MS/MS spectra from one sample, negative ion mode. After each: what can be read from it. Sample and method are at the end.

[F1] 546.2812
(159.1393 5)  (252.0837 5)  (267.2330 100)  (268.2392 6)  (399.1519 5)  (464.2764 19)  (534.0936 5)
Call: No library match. Formula candidates: C28H40N3O8- 0.61. If right, neutral C28H41N3O8, [M-H]-. Assuming C28H40N3O8-: main product ions: 464.2764 C24H38N3O6-, 267.2330 C17H31O2-, 252.0837 C7H14N3O7-, 159.1393 C9H19O2-. tR 169 s. CE 30.

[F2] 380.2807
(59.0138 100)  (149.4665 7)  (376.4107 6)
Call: Ion formula C22H38NO4-; adduct and structure open. A better scan would help confirm this. tR 169 s. CE 30.
Peaks: 59.0138: C2H3O2-

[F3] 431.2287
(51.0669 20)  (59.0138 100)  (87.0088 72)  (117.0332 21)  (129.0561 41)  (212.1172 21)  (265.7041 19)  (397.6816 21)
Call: Ion formula probably C21H35O9-. A better scan would help confirm this. The spectrum may be mixed. tR 169 s. CE 30.
Peaks: 59.0138: C2H3O2- | 87.0088: C3H3O3- | 129.0561: C6H9O3-

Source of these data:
Organism: Caenorhabditis elegans
Instrument: Thermo Orbitrap ID-X Tribrid
Genotype: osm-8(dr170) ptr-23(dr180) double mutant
Time: day 1 adult
Method: negative mode lipidomics, C18
Medium: NGM plates with OP50, 51 mM NaCl
Material: whole worms (day 1 adults)
Sample: sample source: C.Elegans tissue
Study: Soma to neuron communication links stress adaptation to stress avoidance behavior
